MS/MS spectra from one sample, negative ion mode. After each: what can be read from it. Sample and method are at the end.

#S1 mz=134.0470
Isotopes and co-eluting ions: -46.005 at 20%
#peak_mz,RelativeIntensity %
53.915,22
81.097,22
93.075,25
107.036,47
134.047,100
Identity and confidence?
Composition C5H4N5-; not identified further. A better scan would help confirm this. Retention time: 14.0 min. Energy setting: 35.

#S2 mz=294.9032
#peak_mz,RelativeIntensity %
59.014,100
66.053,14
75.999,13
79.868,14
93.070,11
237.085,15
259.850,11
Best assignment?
Reads as salt cluster ion (C4H6O8ClK2-). A better scan would help confirm this. Retention time: 14.0 min. Energy setting: 35.

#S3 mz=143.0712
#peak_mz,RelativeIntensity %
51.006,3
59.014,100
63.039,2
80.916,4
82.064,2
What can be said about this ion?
Tentative composition C7H11O3-. The spectrum may be mixed. Retention time: 14.0 min. Energy setting: 35.
Peak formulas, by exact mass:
59.014 C2H3O2- loss of C5H8O

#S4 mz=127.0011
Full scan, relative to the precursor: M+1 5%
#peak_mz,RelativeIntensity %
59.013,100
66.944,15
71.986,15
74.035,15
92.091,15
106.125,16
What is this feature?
Tentative composition C3H4NaO4-. Another ion of the same compound would help confirm this. Retention time: 14.0 min. Energy setting: 35.
Peak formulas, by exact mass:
59.013 C2H3O2- loss of CHNaO2

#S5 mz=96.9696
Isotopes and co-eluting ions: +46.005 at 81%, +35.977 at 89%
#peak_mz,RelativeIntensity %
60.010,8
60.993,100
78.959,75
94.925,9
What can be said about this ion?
Ion CH2ClO3-, likely [M-H]- of CH3ClO3; structure open. A better scan would help confirm this. Retention time: 14.0 min. Energy setting: 35.
Peak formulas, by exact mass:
60.993 CHO3- loss of HCl
78.959 CClO2- loss of H2O
Candidates, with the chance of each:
21% chloromethanetriol, OC(O)(O)Cl as [M-H]-
5% Carbonic acid, O=C(O)O as [M+Cl]-
74% not listed

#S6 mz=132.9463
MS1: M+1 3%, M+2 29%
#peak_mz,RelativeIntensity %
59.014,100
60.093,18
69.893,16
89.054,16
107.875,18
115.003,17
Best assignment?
No formula scored well. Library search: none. Retention time: 14.0 min. Energy setting: 35.

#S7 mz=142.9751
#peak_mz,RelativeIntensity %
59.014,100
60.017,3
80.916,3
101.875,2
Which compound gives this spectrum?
Tentative composition C2H4ClO5-. Another ion of the same compound would help confirm this. The spectrum may be mixed. Retention time: 14.0 min. Energy setting: 35.

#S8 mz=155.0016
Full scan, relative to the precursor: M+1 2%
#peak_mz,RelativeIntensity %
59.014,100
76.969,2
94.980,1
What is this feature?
Tentative composition C3H7O5S-. The call may need more than this one scan. Retention time: 14.0 min. Energy setting: 35.
Peak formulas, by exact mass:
59.014 C2H3O2- loss of CH4O3S
Candidates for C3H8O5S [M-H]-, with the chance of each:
45% LLQ, O=S(=O)(O)CC(O)CO
3% 2,2-dihydroxypropane-1-sulfonic acid, CC(O)(O)CS(=O)(=O)O
52% not listed

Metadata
Organism: Vibrio cholerae
Mass spectrometer: Thermo Fusion Orbitrap
Study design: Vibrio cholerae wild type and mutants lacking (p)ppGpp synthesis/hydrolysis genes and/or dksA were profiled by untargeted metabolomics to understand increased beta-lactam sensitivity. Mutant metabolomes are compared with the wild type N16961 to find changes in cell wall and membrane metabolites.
Run details: method: hilic neg; strain: N16961 background; material: bacterial cells
Title: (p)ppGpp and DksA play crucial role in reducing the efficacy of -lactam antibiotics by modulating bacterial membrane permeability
